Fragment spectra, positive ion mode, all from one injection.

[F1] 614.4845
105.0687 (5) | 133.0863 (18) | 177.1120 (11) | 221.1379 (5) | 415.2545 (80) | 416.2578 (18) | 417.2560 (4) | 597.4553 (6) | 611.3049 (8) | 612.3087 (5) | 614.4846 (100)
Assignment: Likely formula C31H64O10 ([M+NH4]+, ion C31H68NO10+). Estimated probability 0.82. Elutes at 6.9 min.
Structure candidates for C31H64O10 [M+NH4]+, most likely first: 0.05 CCCCCCCCCCCCCOCCOCCOCCOCCOCCOCCOCCOCCOCCO; 0.05 CCCCCCCC(CCCCC)OCCOCCOCCOCCOCCOCCOCCOCCOCCO; 0.03 CCCCCCCCCCCC(C)OCCOCCOCCOCCOCCOCCOCCOCCOCCO (in silico); 0.87 not listed
Peaks: 614.4846 precursor; 597.4553 C31H65O10+ loss of NH3; 415.2545 C18H39O10+ loss of C13H29N; 221.1379 C10H21O5+; 177.1120 C8H17O4+; 133.0863 C6H13O3+

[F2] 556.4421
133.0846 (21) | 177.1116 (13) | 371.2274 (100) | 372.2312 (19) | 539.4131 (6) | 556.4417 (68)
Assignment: Best ion formula, uncertain: C28H62NO9+. The call may need more than this one scan. Estimated probability 0.75. Elutes at 6.4 min.
Structure candidates for C28H58O9 [M+NH4]+, most likely first: 0.47 Octaethylene glycol monododecyl ether, CCCCCCCCCCCCOCCOCCOCCOCCOCCOCCOCCOCCO; 0.53 not listed
Peaks: 556.4417 precursor; 539.4131 C28H59O9+ loss of NH3; 371.2274 C16H35O9+ loss of C12H27N; 177.1116 C8H17O4+

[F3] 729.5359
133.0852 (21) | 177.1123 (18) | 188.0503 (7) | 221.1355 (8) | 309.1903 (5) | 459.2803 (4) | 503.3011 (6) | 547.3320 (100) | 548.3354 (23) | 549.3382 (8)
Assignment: Likely formula C37H76O13 ([M+H]+, ion C37H77O13+). Class: Organooxygen compounds. Estimated probability 0.81. Elutes at 6.9 min.
Structure candidates for C37H76O13 [M+H]+, most likely first: 0.12 CCCCCCCCCCCC(C)OCCOCCOCCOCCOCCOCCOCCOCCOCCOCCOCCOCCO (in silico); 0.08 CCCCCCCCCCCCCOCCOCCOCCOCCOCCOCCOCCOCCOCCOCCOCCOCCO; 0.04 CCCCCCCC(CCCCC)OCCOCCOCCOCCOCCOCCOCCOCCOCCOCCOCCOCCO; 0.03 CCCCCCC(CCCCC)COCCOCCOCCOCCOCCOCCOCCOCCOCCOCCOCCOCCO; 0.73 not listed
Peaks: 547.3320 C24H51O13+ loss of C13H26; 459.2803 C20H43O11+; 309.1903 C14H29O7+; 177.1123 C8H17O4+; 133.0852 C6H13O3+

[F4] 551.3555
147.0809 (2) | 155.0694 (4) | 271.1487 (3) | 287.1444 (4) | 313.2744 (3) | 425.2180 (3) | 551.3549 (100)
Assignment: Best ion formula, uncertain: C29H52NaO8+. This ion alone may not settle the call. Estimated probability 0.64. Elutes at 6.3 min.
Peaks: 551.3549 precursor; 313.2744 C19H37O3+; 271.1487 C21H19+; 155.0694 C8H11O3+; 147.0809 C10H11O+

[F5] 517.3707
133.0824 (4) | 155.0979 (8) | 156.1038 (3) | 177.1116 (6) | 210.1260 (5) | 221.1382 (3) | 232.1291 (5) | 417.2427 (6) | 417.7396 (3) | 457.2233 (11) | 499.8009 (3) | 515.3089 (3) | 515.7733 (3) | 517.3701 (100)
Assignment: Best ion formula, uncertain: C26H54NaO8+. This ion alone may not settle the call. Elutes at 6.6 min.

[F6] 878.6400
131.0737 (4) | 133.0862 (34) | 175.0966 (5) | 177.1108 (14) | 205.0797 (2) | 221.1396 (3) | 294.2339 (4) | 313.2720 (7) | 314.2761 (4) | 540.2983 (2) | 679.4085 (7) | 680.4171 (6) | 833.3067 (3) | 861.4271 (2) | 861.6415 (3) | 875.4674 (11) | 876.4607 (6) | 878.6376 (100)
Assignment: Likely formula C43H88O16 ([M+NH4]+, ion C43H92NO16+). Estimated probability 0.70. Elutes at 6.7 min.
Structure candidates for C43H88O16 [M+NH4]+, most likely first: 0.46 CCCCCCCCCCCCCOCCOCCOCCOCCOCCOCCOCCOCCOCCOCCOCCOCCOCCOCCOCCO; 0.03 CC(C)CCCCCCCCCCOCCOCCOCCOCCOCCOCCOCCOCCOCCOCCOCCOCCOCCOCCOCCO; 0.51 not listed
Peaks: 878.6376 precursor; 679.4085 C30H63O16+ loss of C13H29N; 313.2720 C19H37O3+; 294.2339 C22H30+•; 221.1396 C10H21O5+; 177.1108 C8H17O4+; 175.0966 C8H15O4+; 133.0862 C6H13O3+

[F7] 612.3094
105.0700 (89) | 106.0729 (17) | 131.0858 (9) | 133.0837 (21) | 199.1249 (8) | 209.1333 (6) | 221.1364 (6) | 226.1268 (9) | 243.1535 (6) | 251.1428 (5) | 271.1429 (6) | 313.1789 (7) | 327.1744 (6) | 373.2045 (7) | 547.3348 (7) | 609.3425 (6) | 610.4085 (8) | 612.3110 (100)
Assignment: By mass alone: 131.0858 C10H11+, 105.0700 C8H9+. No confident formula. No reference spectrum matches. Elutes at 6.9 min.

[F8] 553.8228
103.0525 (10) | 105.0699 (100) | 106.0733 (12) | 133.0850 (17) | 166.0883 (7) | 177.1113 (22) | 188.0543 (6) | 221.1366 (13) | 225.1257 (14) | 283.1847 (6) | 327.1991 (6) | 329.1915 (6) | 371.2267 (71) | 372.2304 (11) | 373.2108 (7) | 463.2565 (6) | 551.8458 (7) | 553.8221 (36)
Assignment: By mass alone: 105.0699 C8H9+. No confident formula. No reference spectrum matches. Elutes at 7.0 min.

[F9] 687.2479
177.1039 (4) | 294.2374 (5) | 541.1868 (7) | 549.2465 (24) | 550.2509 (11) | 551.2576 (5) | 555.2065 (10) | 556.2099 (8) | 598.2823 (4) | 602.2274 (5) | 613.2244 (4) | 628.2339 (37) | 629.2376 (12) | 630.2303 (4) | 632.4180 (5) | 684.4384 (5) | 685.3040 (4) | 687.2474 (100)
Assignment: Precursor loses C5H8O4 to 555.2065, C6H10O4 to 541.1868. No confident formula. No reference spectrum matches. Elutes at 6.6 min.

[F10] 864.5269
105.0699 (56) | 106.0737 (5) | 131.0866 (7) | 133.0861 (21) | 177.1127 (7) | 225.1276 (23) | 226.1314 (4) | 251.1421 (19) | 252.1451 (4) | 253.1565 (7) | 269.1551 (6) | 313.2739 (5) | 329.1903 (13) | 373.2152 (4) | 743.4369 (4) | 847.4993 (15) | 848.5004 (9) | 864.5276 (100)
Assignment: Precursor loses NH3 to 847.4993. By mass alone: 105.0699 C8H9+. No confident formula. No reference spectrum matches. Elutes at 7.1 min.

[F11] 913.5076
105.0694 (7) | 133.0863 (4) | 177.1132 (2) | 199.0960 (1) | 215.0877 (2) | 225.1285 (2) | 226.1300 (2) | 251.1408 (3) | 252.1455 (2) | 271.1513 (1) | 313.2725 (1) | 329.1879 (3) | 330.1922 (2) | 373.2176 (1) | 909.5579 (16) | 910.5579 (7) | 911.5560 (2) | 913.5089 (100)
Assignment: By mass alone: 133.0863 C6H13O3+, 105.0694 C8H9+. Often a marker: 133.0863 (polyethylene glycol unit); isomers are possible. No confident formula. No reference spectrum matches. Elutes at 7.1 min.

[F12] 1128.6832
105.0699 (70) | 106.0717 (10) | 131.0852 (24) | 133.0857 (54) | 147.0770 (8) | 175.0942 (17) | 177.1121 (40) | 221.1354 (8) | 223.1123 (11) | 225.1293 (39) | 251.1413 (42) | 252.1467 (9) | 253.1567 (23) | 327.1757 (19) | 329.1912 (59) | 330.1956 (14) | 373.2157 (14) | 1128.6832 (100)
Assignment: By mass alone: 131.0852 C10H11+, 105.0699 C8H9+. No confident formula. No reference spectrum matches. Elutes at 6.9 min.

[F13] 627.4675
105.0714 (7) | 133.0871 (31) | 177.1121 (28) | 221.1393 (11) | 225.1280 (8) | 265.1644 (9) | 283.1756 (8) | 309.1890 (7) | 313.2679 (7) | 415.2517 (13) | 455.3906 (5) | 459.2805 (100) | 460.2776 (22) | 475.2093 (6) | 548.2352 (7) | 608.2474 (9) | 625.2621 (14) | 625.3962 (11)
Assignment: Likely formula C32H66O11 ([M+H]+, ion C32H67O11+). This scan alone may not settle the call. Estimated probability 0.77. Elutes at 6.3 min.
Structure candidates for C32H66O11 [M+H]+, most likely first: 0.26 CCCCCCCCCCCCOCCOCCOCCOCCOCCOCCOCCOCCOCCOCCO; 0.74 not listed
Peaks: 459.2805 C20H43O11+ loss of C12H24; 415.2517 C18H39O10+; 309.1890 C14H29O7+; 283.1756 C12H27O7+; 265.1644 C12H25O6+; 225.1280 C16H17O+; 221.1393 C10H21O5+; 177.1121 C8H17O4+

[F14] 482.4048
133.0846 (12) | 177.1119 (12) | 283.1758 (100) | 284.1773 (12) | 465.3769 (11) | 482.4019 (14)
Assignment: Likely formula C25H52O7 ([M+NH4]+, ion C25H56NO7+). Estimated probability 0.86. Elutes at 7.1 min.
Structure candidates for C25H52O7 [M+NH4]+, most likely first: 0.24 CCCCCCCCCCCCCOCCOCCOCCOCCOCCOCCO; 0.08 CCCCCCCCCCCC(C)OCCOCCOCCOCCOCCOCCO (in silico); 0.68 not listed
Peaks: 482.4019 precursor; 465.3769 C25H53O7+ loss of NH3; 283.1758 C12H27O7+ loss of C13H29N

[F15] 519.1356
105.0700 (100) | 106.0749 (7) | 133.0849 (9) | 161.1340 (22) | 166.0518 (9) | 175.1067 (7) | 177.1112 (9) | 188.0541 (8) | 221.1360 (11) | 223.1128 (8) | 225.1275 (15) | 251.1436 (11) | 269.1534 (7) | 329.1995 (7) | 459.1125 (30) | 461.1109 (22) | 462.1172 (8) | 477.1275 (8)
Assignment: Precursor loses C2H4O2 to 459.1125. By mass alone: 105.0700 C8H9+. No confident formula. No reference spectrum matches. Elutes at 7.0 min.

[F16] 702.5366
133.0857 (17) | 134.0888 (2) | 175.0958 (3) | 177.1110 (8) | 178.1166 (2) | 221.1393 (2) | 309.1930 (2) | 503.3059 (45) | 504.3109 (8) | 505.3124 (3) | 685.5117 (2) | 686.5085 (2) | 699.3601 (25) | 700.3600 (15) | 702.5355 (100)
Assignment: Likely formula C35H72O12 ([M+NH4]+, ion C35H76NO12+). Estimated probability 0.83. Elutes at 6.9 min.
Structure candidates for C35H72O12 [M+NH4]+, most likely first: 0.06 CCCCCCCCCCCC(C)OCCOCCOCCOCCOCCOCCOCCOCCOCCOCCOCCO (in silico); 0.05 CCCCCCCCCCCCCOCCOCCOCCOCCOCCOCCOCCOCCOCCOCCOCCO; 0.89 not listed
Peaks: 702.5355 precursor; 686.5085 C34H72NO12+ loss of CH4; 685.5117 C35H73O12+ loss of NH3; 503.3059 C22H47O12+ loss of C13H29N; 221.1393 C10H21O5+; 177.1110 C8H17O4+; 175.0958 C8H15O4+; 133.0857 C6H13O3+

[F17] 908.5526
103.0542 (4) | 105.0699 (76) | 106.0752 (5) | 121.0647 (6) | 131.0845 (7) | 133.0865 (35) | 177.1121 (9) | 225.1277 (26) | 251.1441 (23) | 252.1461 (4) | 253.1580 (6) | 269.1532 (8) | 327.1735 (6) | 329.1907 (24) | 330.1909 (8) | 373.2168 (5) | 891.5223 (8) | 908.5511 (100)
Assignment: Precursor loses NH3 to 891.5223. By mass alone: 133.0865 C6H13O3+, 105.0699 C8H9+, 103.0542 C8H7+. Often a marker: 133.0865 (polyethylene glycol unit); isomers are possible. No confident formula. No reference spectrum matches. Elutes at 7.1 min.

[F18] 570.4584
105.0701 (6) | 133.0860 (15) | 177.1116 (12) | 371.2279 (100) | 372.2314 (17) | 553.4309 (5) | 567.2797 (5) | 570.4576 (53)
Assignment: Best ion formula, uncertain: C29H64NO9+. Estimated probability 0.65. Elutes at 7.0 min.
Structure candidates for C29H60O9 [M+NH4]+, most likely first: 0.26 CCCCCCCCCCCC(C)OCCOCCOCCOCCOCCOCCOCCOCCO; 0.03 CCCCCCCCCCC(CC)OCCOCCOCCOCCOCCOCCOCCOCCO (in silico); 0.71 not listed
Peaks: 570.4576 precursor; 553.4309 C29H61O9+ loss of NH3; 371.2279 C16H35O9+ loss of C13H29N; 177.1116 C8H17O4+; 133.0860 C6H13O3+; 105.0701 C8H9+

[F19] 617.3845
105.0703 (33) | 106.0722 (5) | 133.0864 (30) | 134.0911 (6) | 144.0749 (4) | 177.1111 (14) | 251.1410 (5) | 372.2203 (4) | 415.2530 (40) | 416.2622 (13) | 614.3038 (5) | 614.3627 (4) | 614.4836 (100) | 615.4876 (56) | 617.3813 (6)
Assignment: By mass alone: 133.0864 C6H13O3+, 105.0703 C8H9+. Often a marker: 133.0864 (polyethylene glycol unit); isomers are possible. No confident formula. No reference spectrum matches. Elutes at 6.9 min.

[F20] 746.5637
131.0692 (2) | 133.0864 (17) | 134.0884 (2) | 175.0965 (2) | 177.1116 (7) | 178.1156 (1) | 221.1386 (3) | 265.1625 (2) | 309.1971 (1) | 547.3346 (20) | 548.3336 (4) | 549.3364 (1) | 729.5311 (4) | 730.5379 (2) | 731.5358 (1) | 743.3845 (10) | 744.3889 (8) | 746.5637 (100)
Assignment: Best ion formula, uncertain: C37H80NO13+. This scan alone may not settle the call. Estimated probability 0.70. Elutes at 6.8 min.
Structure candidates for C37H76O13 [M+NH4]+, most likely first: 0.07 CCCCCCCCCCCCCOCCOCCOCCOCCOCCOCCOCCOCCOCCOCCOCCOCCO; 0.03 CC(C)CCCCCCCCCCOCCOCCOCCOCCOCCOCCOCCOCCOCCOCCOCCOCCO; 0.90 not listed
Peaks: 746.5637 precursor; 729.5311 C37H77O13+ loss of NH3; 547.3346 C24H51O13+ loss of C13H29N; 221.1386 C10H21O5+; 177.1116 C8H17O4+; 175.0965 C8H15O4+; 133.0864 C6H13O3+; 131.0692 C6H11O3+

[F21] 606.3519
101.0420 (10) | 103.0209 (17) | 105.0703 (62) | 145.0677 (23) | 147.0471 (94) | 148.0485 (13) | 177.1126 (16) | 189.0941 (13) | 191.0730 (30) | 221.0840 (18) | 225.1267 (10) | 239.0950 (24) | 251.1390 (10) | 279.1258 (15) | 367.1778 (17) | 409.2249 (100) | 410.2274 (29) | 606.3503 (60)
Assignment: By mass alone: 105.0703 C8H9+. No confident formula. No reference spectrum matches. Elutes at 6.9 min.

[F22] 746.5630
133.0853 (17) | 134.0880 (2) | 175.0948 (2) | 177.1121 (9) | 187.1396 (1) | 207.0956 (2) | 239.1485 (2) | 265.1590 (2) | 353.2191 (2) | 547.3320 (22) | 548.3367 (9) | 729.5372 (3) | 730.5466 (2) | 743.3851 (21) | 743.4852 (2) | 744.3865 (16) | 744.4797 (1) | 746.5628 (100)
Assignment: Best ion formula, uncertain: C37H80NO13+. This scan alone may not settle the call. Estimated probability 0.70. Elutes at 6.8 min.
Structure candidates for C37H76O13 [M+NH4]+, most likely first: 0.07 CCCCCCCCCCCCCOCCOCCOCCOCCOCCOCCOCCOCCOCCOCCOCCOCCO; 0.03 CC(C)CCCCCCCCCCOCCOCCOCCOCCOCCOCCOCCOCCOCCOCCOCCOCCO; 0.90 not listed
Peaks: 746.5628 precursor; 729.5372 C37H77O13+ loss of NH3; 547.3320 C24H51O13+ loss of C13H29N; 265.1590 C19H21O+; 239.1485 C10H23O6+; 177.1121 C8H17O4+; 133.0853 C6H13O3+

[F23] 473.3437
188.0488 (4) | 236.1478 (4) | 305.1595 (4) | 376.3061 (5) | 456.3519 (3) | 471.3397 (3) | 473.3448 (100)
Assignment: The ion is C24H50NaO7+. This ion alone may not settle the call. Elutes at 6.4 min.

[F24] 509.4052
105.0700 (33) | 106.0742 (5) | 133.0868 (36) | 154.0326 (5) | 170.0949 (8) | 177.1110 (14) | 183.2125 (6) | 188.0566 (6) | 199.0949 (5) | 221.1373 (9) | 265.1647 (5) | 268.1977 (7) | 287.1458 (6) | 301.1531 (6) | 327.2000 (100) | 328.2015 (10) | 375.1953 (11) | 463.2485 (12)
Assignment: Best ion formula, uncertain: C27H57O8+. This ion alone may not settle the call. Estimated probability 0.71. Elutes at 7.1 min.
Peaks: 327.2000 C14H31O8+ loss of C13H26; 265.1647 C12H25O6+; 105.0700 C8H9+

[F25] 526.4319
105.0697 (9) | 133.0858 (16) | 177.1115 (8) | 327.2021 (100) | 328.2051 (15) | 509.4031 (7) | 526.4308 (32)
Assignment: Likely formula C27H56O8 ([M+NH4]+, ion C27H60NO8+). Estimated probability 0.77. Elutes at 7.0 min.
Structure candidates for C27H56O8 [M+NH4]+, most likely first: 0.07 CCCCCCCCCCCC(C)OCCOCCOCCOCCOCCOCCOCCO (in silico); 0.03 CCCCC(CCCC)(CCCC)OCCOCCOCCOCCOCCOCCOCCO; 0.03 CCCCCCC(CCCCCC)OCCOCCOCCOCCOCCOCCOCCO (in silico); 0.03 CCCCCCCCCCC(CC)OCCOCCOCCOCCOCCOCCOCCO (in silico); 0.84 not listed
Peaks: 526.4308 precursor; 509.4031 C27H57O8+ loss of NH3; 327.2021 C14H31O8+ loss of C13H29N; 105.0697 C8H9+

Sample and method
Species: Cyanobacteria
Mass spectrometer: maXis
Study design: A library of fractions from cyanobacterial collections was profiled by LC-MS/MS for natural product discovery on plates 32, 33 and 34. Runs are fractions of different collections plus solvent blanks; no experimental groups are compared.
Dataset: Cyanobacteria Plate 32 33 34
